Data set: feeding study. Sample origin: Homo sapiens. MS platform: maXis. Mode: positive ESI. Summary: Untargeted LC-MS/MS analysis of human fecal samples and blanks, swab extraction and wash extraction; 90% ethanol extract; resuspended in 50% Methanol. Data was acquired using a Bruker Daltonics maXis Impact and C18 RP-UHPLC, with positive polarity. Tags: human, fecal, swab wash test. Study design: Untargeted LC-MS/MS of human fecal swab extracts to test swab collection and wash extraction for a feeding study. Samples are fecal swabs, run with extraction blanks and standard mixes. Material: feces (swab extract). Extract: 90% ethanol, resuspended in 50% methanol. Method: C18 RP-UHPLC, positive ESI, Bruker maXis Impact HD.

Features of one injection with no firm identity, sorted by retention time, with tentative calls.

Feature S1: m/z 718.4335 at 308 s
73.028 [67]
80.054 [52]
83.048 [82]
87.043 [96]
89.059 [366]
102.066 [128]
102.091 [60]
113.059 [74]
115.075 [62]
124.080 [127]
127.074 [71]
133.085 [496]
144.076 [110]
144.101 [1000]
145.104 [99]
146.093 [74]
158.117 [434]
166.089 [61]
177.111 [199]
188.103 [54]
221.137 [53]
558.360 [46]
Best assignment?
Low-mass fragments fit 89.059 C4H9O2+, 87.043 C4H7O2+, 73.028 C3H5O2+. Possible markers: 89.059 (polyethylene glycol unit). No confident formula. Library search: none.

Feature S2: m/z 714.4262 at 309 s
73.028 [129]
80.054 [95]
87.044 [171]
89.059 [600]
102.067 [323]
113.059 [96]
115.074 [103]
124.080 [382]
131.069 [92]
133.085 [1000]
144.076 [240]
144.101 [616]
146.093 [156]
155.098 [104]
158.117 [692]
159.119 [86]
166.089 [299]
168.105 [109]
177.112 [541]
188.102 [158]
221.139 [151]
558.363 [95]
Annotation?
Low-mass fragments fit 89.059 C4H9O2+, 87.044 C4H7O2+, 73.028 C3H5O2+. Possible markers: 89.059 (polyethylene glycol unit). No confident formula. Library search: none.

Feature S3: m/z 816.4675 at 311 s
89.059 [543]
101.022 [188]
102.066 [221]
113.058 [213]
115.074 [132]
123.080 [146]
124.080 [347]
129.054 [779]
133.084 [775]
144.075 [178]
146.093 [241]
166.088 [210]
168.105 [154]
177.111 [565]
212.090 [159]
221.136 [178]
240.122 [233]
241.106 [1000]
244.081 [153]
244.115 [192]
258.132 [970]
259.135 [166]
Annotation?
Low-mass fragments fit 89.059 C4H9O2+. Possible markers: 89.059 (polyethylene glycol unit). No confident formula. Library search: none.

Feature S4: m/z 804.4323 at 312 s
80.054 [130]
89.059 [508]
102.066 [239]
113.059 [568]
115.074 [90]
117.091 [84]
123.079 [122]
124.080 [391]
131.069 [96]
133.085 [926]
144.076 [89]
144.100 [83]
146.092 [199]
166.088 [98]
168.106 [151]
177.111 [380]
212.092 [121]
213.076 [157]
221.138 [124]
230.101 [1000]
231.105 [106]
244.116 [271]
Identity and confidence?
Low-mass fragments fit 89.059 C4H9O2+. Possible markers: 89.059 (polyethylene glycol unit). No confident formula. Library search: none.

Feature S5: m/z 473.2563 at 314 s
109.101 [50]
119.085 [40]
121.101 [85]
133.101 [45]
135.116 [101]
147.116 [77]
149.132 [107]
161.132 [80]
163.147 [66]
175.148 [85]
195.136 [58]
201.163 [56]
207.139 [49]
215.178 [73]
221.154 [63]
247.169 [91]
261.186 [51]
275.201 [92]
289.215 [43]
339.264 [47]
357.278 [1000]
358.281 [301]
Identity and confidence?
Ion formula C24H41O7S+; adduct and structure open. Some main peaks are unassigned, so the spectrum may be mixed.

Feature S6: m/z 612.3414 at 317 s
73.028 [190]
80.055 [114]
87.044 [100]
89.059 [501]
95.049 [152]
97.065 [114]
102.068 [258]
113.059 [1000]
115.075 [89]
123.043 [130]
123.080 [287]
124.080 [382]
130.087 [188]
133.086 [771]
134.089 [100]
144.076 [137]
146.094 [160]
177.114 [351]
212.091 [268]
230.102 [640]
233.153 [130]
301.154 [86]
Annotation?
Low-mass fragments fit 89.059 C4H9O2+, 87.044 C4H7O2+, 73.028 C3H5O2+. Possible markers: 89.059 (polyethylene glycol unit). No confident formula. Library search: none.

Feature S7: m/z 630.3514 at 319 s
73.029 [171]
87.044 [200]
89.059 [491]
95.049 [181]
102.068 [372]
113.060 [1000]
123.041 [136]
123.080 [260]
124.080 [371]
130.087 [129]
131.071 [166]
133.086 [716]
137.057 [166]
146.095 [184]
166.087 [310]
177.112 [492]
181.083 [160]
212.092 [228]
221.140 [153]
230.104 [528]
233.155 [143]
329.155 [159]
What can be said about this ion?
Low-mass fragments fit 89.059 C4H9O2+, 87.044 C4H7O2+, 73.029 C3H5O2+. Possible markers: 89.059 (polyethylene glycol unit). No confident formula. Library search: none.

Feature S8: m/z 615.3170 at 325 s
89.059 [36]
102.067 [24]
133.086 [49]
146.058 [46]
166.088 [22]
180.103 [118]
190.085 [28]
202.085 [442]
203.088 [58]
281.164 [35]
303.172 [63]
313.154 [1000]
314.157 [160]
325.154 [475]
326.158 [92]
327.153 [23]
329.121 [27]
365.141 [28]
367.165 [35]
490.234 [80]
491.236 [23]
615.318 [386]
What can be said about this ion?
[M+Na]+ of C33H44N4O6; best candidate, uncertain: Urobilinogen, CCC1=C(C)C(Cc2[nH]c(Cc3[nH]c(CC4NC(=O)C(C)=C4CC)c(C)c3CCC(=O)O)c(CCC(=O)O)c2C)NC1=O. Estimated probability 0.55.
Possible structures for C33H44N4O6 [M+Na]+ (probability): 0.55 Urobilinogen, CCC1=C(C)C(Cc2[nH]c(Cc3[nH]c(CC4NC(=O)C(C)=C4CC)c(C)c3CCC(=O)O)c(CCC(=O)O)c2C)NC1=O; 0.16 CCC1=C(C)C(Cc2[nH]c(Cc3[nH]c(CC4NC(=O)C(CC)=C4C)c(C)c3CCC(=O)O)c(CCC(=O)O)c2C)NC1=O; 0.29 not listed
